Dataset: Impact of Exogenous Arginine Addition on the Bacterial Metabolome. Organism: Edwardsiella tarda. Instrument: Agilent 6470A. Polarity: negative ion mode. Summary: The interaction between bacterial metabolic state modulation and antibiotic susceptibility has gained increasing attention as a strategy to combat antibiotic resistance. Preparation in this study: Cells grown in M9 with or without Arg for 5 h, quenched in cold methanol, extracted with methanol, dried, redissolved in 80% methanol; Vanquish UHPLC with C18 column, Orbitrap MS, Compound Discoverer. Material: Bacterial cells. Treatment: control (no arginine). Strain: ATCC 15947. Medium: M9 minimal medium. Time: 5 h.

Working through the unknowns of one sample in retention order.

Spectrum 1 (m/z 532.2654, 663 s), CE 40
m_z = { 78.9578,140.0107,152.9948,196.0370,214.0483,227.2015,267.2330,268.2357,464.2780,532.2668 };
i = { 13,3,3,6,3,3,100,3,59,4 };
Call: Tentative composition C23H44NNaO9P-. Another ion of the same compound would help confirm this.

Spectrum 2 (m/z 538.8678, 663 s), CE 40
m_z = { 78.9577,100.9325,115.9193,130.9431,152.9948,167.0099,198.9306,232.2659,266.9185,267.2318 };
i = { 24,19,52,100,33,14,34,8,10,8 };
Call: Likely inorganic or metal-containing ion.

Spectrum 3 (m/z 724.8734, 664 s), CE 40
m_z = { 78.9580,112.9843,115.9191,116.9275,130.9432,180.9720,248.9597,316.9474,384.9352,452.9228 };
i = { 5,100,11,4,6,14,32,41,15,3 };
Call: Reads as salt cluster ion (C11H7O18F6Na8-).

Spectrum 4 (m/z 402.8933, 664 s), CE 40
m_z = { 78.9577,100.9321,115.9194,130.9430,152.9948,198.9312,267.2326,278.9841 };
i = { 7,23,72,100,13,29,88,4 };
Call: Likely inorganic or metal-containing ion. The spectrum may be mixed.

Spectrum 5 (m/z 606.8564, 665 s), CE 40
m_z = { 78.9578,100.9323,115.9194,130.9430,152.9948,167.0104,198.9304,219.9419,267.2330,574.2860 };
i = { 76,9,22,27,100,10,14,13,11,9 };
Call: Likely inorganic or metal-containing ion. The spectrum may be mixed.

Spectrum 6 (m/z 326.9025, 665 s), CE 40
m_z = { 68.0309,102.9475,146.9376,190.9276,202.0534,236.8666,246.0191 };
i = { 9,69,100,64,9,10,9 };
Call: Likely inorganic or metal-containing ion.

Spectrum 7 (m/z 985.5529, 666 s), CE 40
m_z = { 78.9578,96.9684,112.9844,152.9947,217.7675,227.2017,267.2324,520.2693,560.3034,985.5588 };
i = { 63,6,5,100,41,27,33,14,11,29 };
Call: Likely formula C23H44NO8P ([2M-H]-, ion C46H87N2O16P2-). Class: Glycerophospholipids. Another ion of the same compound would help confirm this.
Fragment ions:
78.9578: O3P-
96.9684: H2O4P-
152.9947: C3H6O5P-
267.2324: C17H31O2-
560.3034: C27H46NO11-
985.5588: precursor

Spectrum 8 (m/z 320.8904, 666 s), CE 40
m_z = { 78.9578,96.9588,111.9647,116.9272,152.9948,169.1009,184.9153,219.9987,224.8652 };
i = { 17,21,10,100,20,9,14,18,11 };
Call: Likely inorganic or metal-containing ion. The spectrum may be mixed.

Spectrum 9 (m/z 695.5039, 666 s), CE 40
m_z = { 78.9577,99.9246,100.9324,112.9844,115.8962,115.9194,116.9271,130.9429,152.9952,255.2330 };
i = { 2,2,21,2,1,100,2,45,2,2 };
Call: Likely inorganic or metal-containing ion.

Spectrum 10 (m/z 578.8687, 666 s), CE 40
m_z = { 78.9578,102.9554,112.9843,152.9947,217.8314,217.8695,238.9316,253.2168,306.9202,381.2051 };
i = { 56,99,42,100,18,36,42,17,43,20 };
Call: Likely inorganic or metal-containing ion. This scan alone may not settle the call.

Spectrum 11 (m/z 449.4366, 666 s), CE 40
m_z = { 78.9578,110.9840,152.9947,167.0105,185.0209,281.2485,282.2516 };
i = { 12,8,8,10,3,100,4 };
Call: Tentative formulas, best first: C30H57O2- (score 0.62, explains 39%). Top candidate: [M-H]- of C30H58O2. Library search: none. The spectrum may be mixed.

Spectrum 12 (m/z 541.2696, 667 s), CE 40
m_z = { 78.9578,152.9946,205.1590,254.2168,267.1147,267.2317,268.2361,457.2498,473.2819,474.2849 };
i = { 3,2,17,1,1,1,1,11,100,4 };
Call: Tentative composition C29H43NaO6P-. Another ion of the same compound would help confirm this.
Fragment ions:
205.1590: C14H21O-
457.2498: C27H38O4P-
473.2819: C28H42O4P-

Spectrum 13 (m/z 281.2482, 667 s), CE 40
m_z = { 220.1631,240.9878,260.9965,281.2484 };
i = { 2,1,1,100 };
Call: Tentative composition C18H33O2-.

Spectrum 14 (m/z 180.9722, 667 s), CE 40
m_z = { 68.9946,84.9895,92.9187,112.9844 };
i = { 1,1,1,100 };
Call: Reads as salt cluster ion (C3H3O6Na2-). This scan alone may not settle the call.

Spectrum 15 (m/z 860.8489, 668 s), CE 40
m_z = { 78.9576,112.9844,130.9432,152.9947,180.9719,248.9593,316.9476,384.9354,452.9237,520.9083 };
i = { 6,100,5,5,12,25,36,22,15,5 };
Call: Reads as salt cluster ion (C13H9O22F6Na10-).

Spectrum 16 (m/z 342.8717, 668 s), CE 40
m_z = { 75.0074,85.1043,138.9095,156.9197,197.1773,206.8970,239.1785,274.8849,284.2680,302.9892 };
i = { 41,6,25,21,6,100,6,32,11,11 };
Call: Likely inorganic or metal-containing ion.

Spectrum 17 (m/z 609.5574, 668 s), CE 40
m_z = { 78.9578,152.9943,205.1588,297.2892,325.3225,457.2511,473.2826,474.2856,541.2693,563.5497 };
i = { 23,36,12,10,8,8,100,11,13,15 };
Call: Tentative composition C37H73N2O4-. Some main peaks are unassigned, so the spectrum may be mixed.

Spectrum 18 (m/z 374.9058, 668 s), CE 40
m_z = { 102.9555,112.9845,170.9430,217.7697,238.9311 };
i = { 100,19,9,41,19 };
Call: Likely inorganic or metal-containing ion.

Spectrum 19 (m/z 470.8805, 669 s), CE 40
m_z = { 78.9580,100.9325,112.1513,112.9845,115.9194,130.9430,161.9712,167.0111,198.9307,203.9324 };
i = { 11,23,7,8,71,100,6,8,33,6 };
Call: Likely inorganic or metal-containing ion.

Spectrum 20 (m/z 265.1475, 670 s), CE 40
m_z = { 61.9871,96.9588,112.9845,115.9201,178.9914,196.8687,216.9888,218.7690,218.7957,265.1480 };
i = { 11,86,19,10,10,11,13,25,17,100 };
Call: Tentative composition C12H25O4S-.

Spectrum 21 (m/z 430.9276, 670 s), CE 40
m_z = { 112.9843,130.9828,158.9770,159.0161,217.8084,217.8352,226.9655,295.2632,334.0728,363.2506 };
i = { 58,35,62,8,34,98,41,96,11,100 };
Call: Likely inorganic or metal-containing ion. The spectrum may be mixed.

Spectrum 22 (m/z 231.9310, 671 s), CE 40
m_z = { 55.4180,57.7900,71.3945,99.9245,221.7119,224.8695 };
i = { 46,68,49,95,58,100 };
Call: Likely inorganic or metal-containing ion. This scan alone may not settle the call.

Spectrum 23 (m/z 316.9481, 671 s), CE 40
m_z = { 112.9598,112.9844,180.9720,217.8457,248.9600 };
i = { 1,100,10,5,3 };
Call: Reads as salt cluster ion (C5HO6F6Na2-).

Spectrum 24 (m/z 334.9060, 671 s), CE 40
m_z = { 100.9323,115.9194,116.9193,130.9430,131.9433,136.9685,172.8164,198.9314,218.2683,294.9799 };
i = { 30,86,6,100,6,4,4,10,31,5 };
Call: Likely inorganic or metal-containing ion.

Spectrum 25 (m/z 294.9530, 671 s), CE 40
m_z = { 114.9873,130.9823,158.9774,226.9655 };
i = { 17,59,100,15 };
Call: Likely inorganic or metal-containing ion. The spectrum may be mixed.

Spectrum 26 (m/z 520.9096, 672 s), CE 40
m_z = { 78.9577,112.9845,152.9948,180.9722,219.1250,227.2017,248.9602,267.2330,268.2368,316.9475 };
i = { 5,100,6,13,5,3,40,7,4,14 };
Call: Likely inorganic or metal-containing ion.

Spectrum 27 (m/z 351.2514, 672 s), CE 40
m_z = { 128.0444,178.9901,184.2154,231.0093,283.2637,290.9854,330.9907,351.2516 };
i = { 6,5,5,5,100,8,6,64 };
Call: Tentative composition C21H35O4-. This scan alone may not settle the call.

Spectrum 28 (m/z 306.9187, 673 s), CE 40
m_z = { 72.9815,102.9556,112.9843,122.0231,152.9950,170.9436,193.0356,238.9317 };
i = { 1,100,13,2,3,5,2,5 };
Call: Likely inorganic or metal-containing ion.

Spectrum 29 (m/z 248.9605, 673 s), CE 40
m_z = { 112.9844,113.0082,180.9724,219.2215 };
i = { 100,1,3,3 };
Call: Reads as salt cluster ion (C4O4F6Na-).

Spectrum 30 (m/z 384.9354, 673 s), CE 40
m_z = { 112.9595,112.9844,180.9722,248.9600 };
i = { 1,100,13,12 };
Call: Reads as salt cluster ion (C6O6F9Na2-).

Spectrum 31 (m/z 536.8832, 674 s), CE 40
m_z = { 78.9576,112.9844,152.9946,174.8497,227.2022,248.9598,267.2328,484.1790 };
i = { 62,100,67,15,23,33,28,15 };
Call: Likely inorganic or metal-containing ion.

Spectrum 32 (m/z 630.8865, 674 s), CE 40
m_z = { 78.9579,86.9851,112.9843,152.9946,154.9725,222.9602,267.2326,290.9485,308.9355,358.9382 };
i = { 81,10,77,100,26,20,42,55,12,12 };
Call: Likely inorganic or metal-containing ion. The spectrum may be mixed.

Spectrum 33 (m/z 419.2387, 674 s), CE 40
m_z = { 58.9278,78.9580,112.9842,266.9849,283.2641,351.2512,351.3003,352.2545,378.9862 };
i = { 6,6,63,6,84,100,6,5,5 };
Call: Tentative composition C22H36NaO6-. Another ion of the same compound would help confirm this.
Fragment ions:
112.9842: C2H2NaO4-
283.2641: C18H35O2-

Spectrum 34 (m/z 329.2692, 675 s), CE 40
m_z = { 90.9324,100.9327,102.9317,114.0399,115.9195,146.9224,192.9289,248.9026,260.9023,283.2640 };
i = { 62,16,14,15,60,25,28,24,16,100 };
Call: The ion is C19H37O4-. Some main peaks are unassigned, so the spectrum may be mixed.
